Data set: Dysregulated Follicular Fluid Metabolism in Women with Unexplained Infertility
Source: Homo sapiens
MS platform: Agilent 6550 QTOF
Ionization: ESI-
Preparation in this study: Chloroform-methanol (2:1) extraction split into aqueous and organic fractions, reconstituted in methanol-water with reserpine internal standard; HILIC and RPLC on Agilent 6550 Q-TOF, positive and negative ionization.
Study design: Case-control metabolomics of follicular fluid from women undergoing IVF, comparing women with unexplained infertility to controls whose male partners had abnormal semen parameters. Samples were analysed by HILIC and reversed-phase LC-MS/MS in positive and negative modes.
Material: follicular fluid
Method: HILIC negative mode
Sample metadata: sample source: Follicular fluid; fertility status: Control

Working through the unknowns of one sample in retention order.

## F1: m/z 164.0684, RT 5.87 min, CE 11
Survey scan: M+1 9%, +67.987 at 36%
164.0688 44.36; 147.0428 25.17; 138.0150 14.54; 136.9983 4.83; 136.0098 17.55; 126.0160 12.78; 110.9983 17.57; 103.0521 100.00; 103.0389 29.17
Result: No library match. Formula: undetermined. Mass differences fit NH3 to 147.0428. By mass alone: 103.0389 C4H7O3-.

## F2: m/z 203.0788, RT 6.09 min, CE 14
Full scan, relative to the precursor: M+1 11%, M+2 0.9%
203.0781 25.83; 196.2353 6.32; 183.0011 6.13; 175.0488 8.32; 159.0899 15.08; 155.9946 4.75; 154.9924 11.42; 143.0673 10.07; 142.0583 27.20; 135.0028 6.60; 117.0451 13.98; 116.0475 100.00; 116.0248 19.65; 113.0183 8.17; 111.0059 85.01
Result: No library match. Formula: undetermined. Mass differences fit CO2 to 159.0899.

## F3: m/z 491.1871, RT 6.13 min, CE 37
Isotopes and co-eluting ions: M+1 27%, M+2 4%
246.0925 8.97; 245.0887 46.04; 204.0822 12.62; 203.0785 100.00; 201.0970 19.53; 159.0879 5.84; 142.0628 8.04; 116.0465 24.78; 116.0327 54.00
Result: Ion formula probably C26H27N4O6-. Another ion of the same compound would help confirm this. Estimated probability 0.59.
Peak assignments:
  159.0879 C5H11N4O2-
  201.0970 C7H13N4O3-
  245.0887 C10H15NO6-•

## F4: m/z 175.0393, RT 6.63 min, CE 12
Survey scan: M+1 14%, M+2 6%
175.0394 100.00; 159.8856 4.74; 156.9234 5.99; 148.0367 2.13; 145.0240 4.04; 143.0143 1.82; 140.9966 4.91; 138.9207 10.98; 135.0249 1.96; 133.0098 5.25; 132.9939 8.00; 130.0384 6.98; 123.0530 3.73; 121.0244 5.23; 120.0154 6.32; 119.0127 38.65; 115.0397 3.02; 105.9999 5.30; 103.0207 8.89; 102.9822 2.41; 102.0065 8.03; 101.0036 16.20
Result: Ion formula probably C10H7O3-. This scan alone may not settle the call.

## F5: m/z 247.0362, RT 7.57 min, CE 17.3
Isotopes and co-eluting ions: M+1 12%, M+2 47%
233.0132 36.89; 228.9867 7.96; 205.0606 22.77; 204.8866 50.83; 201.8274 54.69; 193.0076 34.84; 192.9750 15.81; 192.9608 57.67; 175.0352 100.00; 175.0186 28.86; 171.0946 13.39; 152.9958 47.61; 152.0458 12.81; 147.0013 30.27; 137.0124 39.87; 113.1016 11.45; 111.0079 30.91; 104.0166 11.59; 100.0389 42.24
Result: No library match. Formula: undetermined. By mass alone: 111.0079 C5H3O3-, 100.0389 C4H6NO2-.

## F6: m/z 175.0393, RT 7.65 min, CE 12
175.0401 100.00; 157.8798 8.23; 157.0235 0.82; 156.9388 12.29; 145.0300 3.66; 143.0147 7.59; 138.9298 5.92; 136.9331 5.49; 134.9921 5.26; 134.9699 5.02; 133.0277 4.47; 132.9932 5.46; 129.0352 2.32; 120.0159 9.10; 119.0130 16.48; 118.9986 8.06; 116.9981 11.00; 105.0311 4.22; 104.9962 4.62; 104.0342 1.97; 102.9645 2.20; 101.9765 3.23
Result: Ion formula probably C10H7O3-.

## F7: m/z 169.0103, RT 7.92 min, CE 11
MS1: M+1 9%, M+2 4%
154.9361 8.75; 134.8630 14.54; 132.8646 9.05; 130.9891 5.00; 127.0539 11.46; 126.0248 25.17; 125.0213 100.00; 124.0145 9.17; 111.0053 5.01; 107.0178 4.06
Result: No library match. Formula: undetermined. Mass differences fit CO2 to 125.0213.

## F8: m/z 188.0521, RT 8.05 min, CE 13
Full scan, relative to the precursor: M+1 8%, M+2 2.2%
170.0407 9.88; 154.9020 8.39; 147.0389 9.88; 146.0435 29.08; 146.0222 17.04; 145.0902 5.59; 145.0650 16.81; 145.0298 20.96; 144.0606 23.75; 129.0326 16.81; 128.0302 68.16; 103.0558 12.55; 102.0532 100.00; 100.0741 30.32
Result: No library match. Formula: undetermined. Mass differences fit C2H4O2 to 128.0302, C3H2O3 to 102.0532.

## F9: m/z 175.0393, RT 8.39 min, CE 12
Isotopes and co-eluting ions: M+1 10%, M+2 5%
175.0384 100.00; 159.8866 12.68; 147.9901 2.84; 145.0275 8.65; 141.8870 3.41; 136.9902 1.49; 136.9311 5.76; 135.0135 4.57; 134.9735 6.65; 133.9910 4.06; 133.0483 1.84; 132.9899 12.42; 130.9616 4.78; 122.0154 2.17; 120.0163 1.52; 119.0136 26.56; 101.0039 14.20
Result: Ion formula probably C10H7O3-. This scan alone may not settle the call.

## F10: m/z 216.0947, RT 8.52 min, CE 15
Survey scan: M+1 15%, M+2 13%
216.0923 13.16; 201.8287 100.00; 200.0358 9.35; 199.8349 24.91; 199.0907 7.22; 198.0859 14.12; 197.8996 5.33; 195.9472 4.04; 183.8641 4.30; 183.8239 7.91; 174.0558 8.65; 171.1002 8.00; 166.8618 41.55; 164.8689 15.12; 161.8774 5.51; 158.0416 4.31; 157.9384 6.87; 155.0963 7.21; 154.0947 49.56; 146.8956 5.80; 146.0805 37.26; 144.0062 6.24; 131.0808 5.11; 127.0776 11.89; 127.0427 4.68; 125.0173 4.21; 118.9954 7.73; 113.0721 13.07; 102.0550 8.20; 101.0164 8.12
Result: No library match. Formula: undetermined. By mass alone: 146.0805 C6H12NO3-, 131.0808 C5H11N2O2-, 102.0550 C4H8NO2-.

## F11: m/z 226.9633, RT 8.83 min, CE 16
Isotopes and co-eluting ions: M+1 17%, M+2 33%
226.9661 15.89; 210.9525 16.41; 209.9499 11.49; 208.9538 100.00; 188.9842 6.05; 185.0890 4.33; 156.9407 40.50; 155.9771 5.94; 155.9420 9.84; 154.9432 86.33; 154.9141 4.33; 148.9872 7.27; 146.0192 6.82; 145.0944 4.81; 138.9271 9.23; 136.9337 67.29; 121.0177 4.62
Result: Likely inorganic or metal-containing ion. Estimated probability 0.80.

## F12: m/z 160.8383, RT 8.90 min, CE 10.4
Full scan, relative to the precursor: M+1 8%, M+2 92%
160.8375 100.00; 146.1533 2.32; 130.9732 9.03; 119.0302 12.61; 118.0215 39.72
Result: Likely inorganic or metal-containing ion. This scan alone may not settle the call. Estimated probability 0.75.

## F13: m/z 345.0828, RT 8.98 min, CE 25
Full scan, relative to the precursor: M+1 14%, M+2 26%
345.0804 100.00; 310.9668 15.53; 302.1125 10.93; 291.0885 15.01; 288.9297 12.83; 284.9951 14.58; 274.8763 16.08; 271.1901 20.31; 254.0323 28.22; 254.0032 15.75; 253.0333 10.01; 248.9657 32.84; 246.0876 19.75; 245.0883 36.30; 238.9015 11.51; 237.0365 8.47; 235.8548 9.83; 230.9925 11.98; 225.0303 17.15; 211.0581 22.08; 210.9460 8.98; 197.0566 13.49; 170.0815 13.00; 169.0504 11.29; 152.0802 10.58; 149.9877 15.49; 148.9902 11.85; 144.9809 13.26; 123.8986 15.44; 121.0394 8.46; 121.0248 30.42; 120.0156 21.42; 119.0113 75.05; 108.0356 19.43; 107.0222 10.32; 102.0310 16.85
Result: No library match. Formula: undetermined. Mass differences fit C6H8O6 to 169.0504. By mass alone: 170.0815 C8H12NO3-.

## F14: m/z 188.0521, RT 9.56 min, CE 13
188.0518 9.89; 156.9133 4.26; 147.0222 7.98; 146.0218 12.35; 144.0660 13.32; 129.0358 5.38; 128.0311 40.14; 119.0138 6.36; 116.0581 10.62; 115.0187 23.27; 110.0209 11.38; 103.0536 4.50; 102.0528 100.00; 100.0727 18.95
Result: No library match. Formula: undetermined. Mass differences fit C2H4O2 to 128.0311, C3H2O3 to 102.0528.

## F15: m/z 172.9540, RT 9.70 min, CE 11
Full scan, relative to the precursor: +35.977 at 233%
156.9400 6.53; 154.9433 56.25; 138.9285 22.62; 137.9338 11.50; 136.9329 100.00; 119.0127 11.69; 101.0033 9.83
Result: Likely inorganic or metal-containing ion. Estimated probability 0.80.

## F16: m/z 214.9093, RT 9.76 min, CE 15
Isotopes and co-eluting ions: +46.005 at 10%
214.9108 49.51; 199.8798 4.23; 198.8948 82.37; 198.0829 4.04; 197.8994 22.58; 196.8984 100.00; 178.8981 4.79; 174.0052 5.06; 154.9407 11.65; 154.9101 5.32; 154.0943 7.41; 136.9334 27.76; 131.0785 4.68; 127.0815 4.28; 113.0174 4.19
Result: Likely inorganic or metal-containing ion. Estimated probability 0.80.
